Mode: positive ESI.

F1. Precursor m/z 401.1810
strong (>30%): 71.0496 [C4H7O+] 85.0288 [C4H5O2+] 109.0648 [C7H9O+] 109.1012 [C8H13+] 119.0855 [C9H11+] 121.0646 [C8H9O+] 127.0389 [C6H7O3+] 135.1165 [C10H15+] 165.1275 [C11H17O+] 173.0965 [C12H13O+] 177.1272 [C12H17O+] 195.1376 [C12H19O2+] 243.1371 [C16H19O2+] 261.1481 [C16H21O3+]
medium (5-30%): 81.0703 [C6H9+] 93.0702 [C7H9+] 127.1116 [C8H15O+] 401.1770 [C19H29O9+ precursor]
ID: Best ion formula, uncertain: C19H29O9+. This ion alone may not settle the call. RT = 318 s

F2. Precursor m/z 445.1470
strong (>30%): 283.0935 [C15H16NaO4+] 445.1459 [C21H26NaO9+ precursor]
medium (5-30%): 185.0416 [C6H10NaO5+] 301.1028
weak (<5%): 60.0057 215.1449 283.1240
ID: Best ion formula, uncertain: C21H26NaO9+. RT = 323 s.
Ranked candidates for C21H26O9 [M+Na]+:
- C=C1C(=O)OC2C1CCC(C)=C1C(=O)C(OC3OC(CO)C(O)C(O)C3O)=C(C)C12: 0.09
- C=C1C(=O)OC2C1CCC(C)=C1C(=O)C=C(COC3OC(CO)C(O)C(O)C3O)C12: 0.06
- something else: 0.85

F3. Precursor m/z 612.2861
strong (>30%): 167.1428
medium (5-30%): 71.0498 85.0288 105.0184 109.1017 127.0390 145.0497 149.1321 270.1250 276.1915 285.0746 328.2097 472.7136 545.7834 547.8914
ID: Low-mass fragments fit 167.1428 C11H19O+, 149.1321 C11H17+, 145.0497 C6H9O4+, 127.0390 C6H7O3+, 109.1017 C8H13+, 105.0184 C3H5O4+, 85.0288 C4H5O2+. RT = 324 s

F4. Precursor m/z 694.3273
strong (>30%): 286.1431 [C17H20NO3+]
medium (5-30%): 258.1486 [C16H20NO2+] 287.1511 [C17H21NO3+•] 288.1607 532.2678 [C29H40O9+•] 694.3218 [C31H52NO16+ precursor]
weak (<5%): 97.9599 111.9338 164.0701 211.1752 349.0406 448.1608
ID: Best ion formula, uncertain: C31H52NO16+. This ion alone may not settle the call. RT = 325 s

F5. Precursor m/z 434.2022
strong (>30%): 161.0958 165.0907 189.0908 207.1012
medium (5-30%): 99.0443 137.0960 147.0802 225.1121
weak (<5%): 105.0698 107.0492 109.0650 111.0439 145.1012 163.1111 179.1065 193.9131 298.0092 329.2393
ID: Candidate ion formulas, none certain: C19H32NO10+ (91% of fragment height). The first would be C19H28O10 as [M+NH4]+. Assuming C19H32NO10+: main product ions: 225.1121 C12H17O4+, 207.1012 C12H15O3+, 189.0908 C12H13O2+, 179.1065 C11H15O2+, 165.0907 C10H13O2+, 163.1111 C11H15O+, 161.0958 C11H13O+, 147.0802 C10H11O+, 137.0960 C9H13O+, 99.0443 C5H7O2+. RT = 328 s

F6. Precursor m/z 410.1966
strong (>30%): 164.0703 [C9H10NO2+] 245.1161 [C15H17O3+] 247.1325 [C15H19O3+] 410.1919 [C24H28NO5+ precursor]
medium (5-30%): 136.0758 [C8H10NO+] 164.1062 [C10H14NO+] 166.0857 [C9H12NO2+] 196.8299 237.8108 311.7631 335.9885
weak (<5%): 104.9276 190.8583 290.7653
ID: Ion C24H28NO5+, likely [M+H]+ of C24H27NO5; structure open. This scan alone may not settle the call. RT = 329 s.
Ranked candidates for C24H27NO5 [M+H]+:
- CCCCc1cc(=O)oc2c(C)c3c(cc12)CN(c1ccc(OC)c(OC)c1)CO3: 0.21
- CCCCc1cc(=O)oc2c(C)c3c(cc12)CN(c1cc(OC)cc(OC)c1)CO3: 0.05
- Cc1cc(C(C)(C)C)ccc1OC(=O)C1CC(=O)N(c2ccc3c(c2)OCCO3)C1: 0.05
- something else: 0.69

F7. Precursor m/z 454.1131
strong (>30%): 73.0290 [C3H5O2+] 85.0288 [C4H5O2+] 145.0494 [C6H9O4+] 284.0550 [C15H10NO5+] 404.0757 [C22H14NO7+ loss of CH6O2] 422.0867 [C22H16NO8+ loss of CH4O] 454.1124 [C23H20NO9+ precursor]
medium (5-30%): 57.0342 [C3H5O+] 69.0340 [C4H5O+] 97.0288 [C5H5O2+] 115.0389 [C5H7O3+] 127.0391 [C6H7O3+] 133.0494 [C5H9O4+] 139.0383 [C7H7O3+] 163.0597 [C6H11O5+] 376.0803 [C21H14NO6+ loss of C2H6O3] 436.1028 [C23H18NO8+ loss of H2O]
weak (<5%): 99.0443 [C5H7O2+]
ID: Ion C23H20NO9+, likely [M+H]+ of C23H19NO9; structure open. RT = 333 s.
Ranked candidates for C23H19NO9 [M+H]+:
- COC(=O)C12Oc3cc4c(c(OC)c3C(=O)C1=C(O)CCC2O)-c1ccc(O)c2on(c12)C4 (in silico): 0.14
- something else: 0.86

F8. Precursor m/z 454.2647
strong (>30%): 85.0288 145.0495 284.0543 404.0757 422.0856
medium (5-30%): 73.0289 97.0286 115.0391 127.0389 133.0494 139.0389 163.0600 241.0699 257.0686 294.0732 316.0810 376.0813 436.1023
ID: Composition C20H40NO10+; not identified further. This scan alone may not settle the call. RT = 334 s

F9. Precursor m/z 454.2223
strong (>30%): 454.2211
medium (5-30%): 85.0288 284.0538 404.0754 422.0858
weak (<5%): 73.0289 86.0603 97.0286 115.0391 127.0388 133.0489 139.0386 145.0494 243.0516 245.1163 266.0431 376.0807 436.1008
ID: Low-mass fragments fit 145.0494 C6H9O4+, 139.0386 C7H7O3+, 127.0388 C6H7O3+, 115.0391 C5H7O3+, 97.0286 C5H5O2+, 86.0603 C4H8NO+, 85.0288 C4H5O2+, 73.0289 C3H5O2+. RT = 336 s

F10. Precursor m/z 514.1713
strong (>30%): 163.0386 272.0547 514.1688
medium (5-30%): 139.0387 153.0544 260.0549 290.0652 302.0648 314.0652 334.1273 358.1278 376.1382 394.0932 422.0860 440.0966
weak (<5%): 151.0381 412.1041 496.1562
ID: Low-mass fragments fit 153.0544 C8H9O3+, 139.0387 C7H7O3+. Candidate ion formulas, none certain: C26H28NO10+ (88% of fragment height). RT = 349 s

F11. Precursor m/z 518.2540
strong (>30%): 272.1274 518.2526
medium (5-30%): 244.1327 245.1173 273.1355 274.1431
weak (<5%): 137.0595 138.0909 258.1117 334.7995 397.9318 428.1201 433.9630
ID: Candidate ion formulas, none certain: C31H36NO6+ (87% of fragment height). RT = 366 s

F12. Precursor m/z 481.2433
strong (>30%): 245.1166 [C15H17O3+] 263.1271 [C15H19O4+]
medium (5-30%): 85.0288 [C4H5O2+] 143.0853 [C11H11+] 171.1163 [C13H15+] 189.0912 [C12H13O2+] 189.1261 199.1116 [C14H15O+] 217.1221 [C14H17O2+] 227.1066 [C15H15O2+] 319.1892 [C19H27O4+]
weak (<5%): 69.0340 119.9961 143.1552 145.0500 196.0725 349.9392 447.7080
ID: Best ion formula, uncertain: C25H37O9+. RT = 372 s

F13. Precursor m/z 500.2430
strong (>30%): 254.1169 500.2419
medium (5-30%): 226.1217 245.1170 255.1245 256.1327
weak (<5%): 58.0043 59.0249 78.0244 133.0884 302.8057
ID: Candidate ion formulas, none certain: C31H34NO5+ (90% of fragment height). The first would be C31H33NO5 as [M+H]+. Assuming C31H34NO5+: main product ions: 256.1327 C16H18NO2+, 254.1169 C16H16NO2+, 245.1170 C15H17O3+, 226.1217 C15H16NO+. RT = 374 s

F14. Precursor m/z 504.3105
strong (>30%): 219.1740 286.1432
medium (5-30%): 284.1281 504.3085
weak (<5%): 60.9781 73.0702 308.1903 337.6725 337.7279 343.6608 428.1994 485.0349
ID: Candidate ion formulas, none certain: C32H42NO4+ (59% of fragment height). Assuming C32H42NO4+: fragment formulas: 286.1432 C17H20NO3+, 284.1281 C17H18NO3+, 219.1740 C15H23O+. RT = 397 s

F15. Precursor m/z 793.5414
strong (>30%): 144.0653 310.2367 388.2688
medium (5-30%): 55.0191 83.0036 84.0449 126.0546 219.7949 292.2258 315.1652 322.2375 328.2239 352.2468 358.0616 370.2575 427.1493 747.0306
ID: Low-mass fragments fit 144.0653 C6H10NO3+, 126.0546 C6H8NO2+, 84.0449 C4H6NO+. RT = 437 s

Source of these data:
Organism: Neolitsea sericea
Instrument: Orbitrap Fusion
Material: stem
Setting: botanical garden, adult live plants
Project: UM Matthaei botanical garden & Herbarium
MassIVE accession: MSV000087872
